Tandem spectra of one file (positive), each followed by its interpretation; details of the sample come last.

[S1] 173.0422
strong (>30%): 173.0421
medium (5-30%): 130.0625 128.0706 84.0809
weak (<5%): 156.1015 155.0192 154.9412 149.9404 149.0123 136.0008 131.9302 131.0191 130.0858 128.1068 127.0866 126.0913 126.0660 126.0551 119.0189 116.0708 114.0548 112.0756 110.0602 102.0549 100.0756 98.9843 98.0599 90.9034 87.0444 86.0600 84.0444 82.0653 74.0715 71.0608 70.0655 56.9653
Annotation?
By mass alone: 87.0444 C4H7O2+. Retention 0.3 min.

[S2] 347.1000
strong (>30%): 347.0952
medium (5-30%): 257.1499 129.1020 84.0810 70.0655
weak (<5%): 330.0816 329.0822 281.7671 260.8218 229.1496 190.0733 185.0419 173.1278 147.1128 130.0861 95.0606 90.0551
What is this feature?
By mass alone: 147.1128 C6H15N2O2+, 130.0861 C6H12NO2+, 129.1020 C6H13N2O+, 95.0606 C5H7N2+, 90.0551 C3H8NO2+, 84.0810 C5H10N+, 70.0655 C4H8N+. Often a marker: 84.0810 (lysine or pipecolate immonium), 70.0655 (proline immonium); isomers are possible. Retention 0.3 min.

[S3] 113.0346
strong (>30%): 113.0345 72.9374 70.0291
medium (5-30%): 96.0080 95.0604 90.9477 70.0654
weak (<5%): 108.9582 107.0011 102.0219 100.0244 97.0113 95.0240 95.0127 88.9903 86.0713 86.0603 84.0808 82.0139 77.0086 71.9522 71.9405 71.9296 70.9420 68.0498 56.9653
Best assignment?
[M+H]+ of C4H4N2O2, probably Uracil, O=c1cc[nH]c(=O)[nH]1. Retention 0.3 min.

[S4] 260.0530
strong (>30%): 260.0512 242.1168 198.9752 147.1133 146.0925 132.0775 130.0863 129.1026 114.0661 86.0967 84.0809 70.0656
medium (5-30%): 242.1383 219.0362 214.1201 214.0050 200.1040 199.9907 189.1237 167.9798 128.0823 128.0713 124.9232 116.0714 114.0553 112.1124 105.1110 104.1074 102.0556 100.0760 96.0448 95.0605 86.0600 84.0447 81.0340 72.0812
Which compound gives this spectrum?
Ion formula probably C11H11NNaO5+. Another ion of the same compound would help confirm this. Retention 0.3 min.

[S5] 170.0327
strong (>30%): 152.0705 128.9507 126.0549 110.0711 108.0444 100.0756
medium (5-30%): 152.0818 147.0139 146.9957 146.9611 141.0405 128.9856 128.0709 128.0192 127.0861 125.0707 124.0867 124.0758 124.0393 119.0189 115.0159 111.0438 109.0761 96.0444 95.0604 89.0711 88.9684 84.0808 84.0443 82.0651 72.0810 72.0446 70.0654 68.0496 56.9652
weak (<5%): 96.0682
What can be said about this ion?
Reads as inorganic or metal-containing ion. This scan alone may not settle the call. Retention 0.3 min.

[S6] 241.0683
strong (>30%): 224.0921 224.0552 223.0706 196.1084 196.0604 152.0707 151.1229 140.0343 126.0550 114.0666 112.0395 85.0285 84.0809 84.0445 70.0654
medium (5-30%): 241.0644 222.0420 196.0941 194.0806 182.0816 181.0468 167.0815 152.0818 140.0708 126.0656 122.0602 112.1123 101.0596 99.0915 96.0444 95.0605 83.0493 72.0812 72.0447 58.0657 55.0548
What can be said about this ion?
Losses from the precursor: C2H4O2 to 181.0468. By mass alone: 167.0815 C8H11N2O2+, 126.0656 C5H8N3O+, 122.0602 C7H8NO+, 112.0395 C5H6NO2+, 101.0596 C5H9O2+, 96.0444 C5H6NO+, 95.0605 C5H7N2+, 85.0285 C4H5O2+, 84.0445 C4H6NO+, 83.0493 C5H7O+, 72.0447 C3H6NO+, 70.0654 C4H8N+, 58.0657 C3H8N+, 55.0548 C4H7+. Often a marker: 84.0445 (glutamate or glutamine fragment), 70.0654 (proline immonium); isomers are possible. Retention 0.3 min.

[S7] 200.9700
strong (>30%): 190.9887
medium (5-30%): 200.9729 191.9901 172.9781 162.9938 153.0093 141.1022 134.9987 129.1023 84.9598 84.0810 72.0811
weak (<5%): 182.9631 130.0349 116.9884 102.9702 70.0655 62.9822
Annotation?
Unassigned. Retention 0.2 min.

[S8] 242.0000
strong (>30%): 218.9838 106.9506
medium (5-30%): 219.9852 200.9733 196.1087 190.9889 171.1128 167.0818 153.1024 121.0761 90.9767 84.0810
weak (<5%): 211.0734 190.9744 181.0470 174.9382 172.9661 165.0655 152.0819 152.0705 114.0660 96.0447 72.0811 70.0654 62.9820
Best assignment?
Reads as inorganic or metal-containing ion. This scan alone may not settle the call. Retention 0.2 min.

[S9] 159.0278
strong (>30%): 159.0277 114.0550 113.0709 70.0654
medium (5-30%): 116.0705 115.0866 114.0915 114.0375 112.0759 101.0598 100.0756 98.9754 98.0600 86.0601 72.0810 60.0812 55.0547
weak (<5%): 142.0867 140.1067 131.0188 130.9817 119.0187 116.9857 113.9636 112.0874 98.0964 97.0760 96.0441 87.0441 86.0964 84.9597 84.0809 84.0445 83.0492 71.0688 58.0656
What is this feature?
Ion formula probably C5H4N4NaO+. Possibly formed in the source. Some main peaks are unassigned, so the spectrum may be mixed. Retention 0.3 min.

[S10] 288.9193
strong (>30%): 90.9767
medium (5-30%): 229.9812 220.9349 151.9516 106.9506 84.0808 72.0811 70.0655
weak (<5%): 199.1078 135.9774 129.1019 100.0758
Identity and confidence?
Reads as inorganic or metal-containing ion. Retention 0.2 min.

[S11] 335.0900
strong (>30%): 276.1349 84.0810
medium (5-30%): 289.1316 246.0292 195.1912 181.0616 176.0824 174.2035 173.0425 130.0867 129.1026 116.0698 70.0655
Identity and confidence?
By mass alone: 130.0867 C6H12NO2+, 129.1026 C6H13N2O+, 84.0810 C5H10N+, 70.0655 C4H8N+. Often a marker: 84.0810 (lysine or pipecolate immonium), 70.0655 (proline immonium); isomers are possible. Retention 0.3 min.

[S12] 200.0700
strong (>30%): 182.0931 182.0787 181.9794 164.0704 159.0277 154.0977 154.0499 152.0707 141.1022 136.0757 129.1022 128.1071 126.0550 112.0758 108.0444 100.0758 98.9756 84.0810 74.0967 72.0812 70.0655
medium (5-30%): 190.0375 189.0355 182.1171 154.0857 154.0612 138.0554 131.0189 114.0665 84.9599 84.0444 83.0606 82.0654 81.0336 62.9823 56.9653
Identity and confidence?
By mass alone: 152.0707 C8H10NO2+, 138.0554 C7H8NO2+, 136.0757 C8H10NO+, 126.0550 C6H8NO2+, 112.0758 C6H10NO+, 108.0444 C6H6NO+, 84.0444 C4H6NO+, 83.0606 C4H7N2+, 82.0654 C5H8N+, 81.0336 C5H5O+, 74.0967 C4H12N+, 72.0812 C4H10N+, 70.0655 C4H8N+. Often a marker: 136.0757 (tyrosine immonium), 84.0444 (glutamate or glutamine fragment), 70.0655 (proline immonium); isomers are possible. Candidate ion formulas, none certain: C12H10NO2+ (score 0.40, explains 47%). Retention 0.3 min.

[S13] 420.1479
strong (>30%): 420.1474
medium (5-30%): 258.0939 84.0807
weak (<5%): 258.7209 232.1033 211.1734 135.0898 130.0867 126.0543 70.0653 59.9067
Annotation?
Ion formula probably C15H27NNaO11+. Retention 0.3 min.
Assigned peaks: 70.0653 = C4H8N+; 84.0807 = C5H10N+; 126.0543 = C6H8NO2+; 130.0867 = C6H12NO2+; 258.0939 = C9H17NNaO6+; 420.1474 = C15H27NNaO11+ (precursor)

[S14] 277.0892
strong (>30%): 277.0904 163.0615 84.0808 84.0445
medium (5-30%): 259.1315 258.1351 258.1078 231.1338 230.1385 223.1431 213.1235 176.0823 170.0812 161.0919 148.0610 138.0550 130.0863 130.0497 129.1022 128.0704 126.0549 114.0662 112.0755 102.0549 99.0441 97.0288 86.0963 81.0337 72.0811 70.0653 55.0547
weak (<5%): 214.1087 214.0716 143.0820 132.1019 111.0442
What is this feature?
By mass alone: 170.0812 C8H12NO3+, 161.0919 C6H13N2O3+, 138.0550 C7H8NO2+, 130.0863 C6H12NO2+, 130.0497 C5H8NO3+, 129.1022 C6H13N2O+, 128.0704 C6H10NO2+, 126.0549 C6H8NO2+, 114.0662 C4H8N3O+, 112.0755 C6H10NO+, 102.0549 C4H8NO2+, 99.0441 C5H7O2+, 97.0288 C5H5O2+, 86.0963 C5H12N+, 84.0808 C5H10N+, 84.0445 C4H6NO+, 81.0337 C5H5O+, 72.0811 C4H10N+, 70.0653 C4H8N+, 55.0547 C4H7+. Often a marker: 84.0808 (lysine or pipecolate immonium), 84.0445 (glutamate or glutamine fragment), 70.0653 (proline immonium); isomers are possible. Retention 0.3 min.

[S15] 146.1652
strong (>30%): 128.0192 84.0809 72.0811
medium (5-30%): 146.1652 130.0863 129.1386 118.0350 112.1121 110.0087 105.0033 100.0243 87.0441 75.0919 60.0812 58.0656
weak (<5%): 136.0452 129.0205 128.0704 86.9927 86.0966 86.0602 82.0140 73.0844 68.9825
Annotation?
[M+H]+ of C7H19N3, probably spermidine, NCCCCNCCCN. Some main peaks are unassigned, so the spectrum may be mixed. Retention 0.2 min.

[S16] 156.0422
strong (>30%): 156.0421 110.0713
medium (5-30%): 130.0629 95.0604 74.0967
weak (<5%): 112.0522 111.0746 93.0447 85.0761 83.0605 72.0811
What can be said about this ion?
Reads as inorganic or metal-containing ion. This scan alone may not settle the call. Retention 0.2 min.

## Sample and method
Sample origin: Rattus
Instrument: Q Exactive
Preparation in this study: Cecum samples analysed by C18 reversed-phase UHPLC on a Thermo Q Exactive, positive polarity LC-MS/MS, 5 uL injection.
Material: cecum
Method: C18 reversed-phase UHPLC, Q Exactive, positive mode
Dataset: SEED - Rat Cecum
Tags: SEED, CMI, rat, cecum
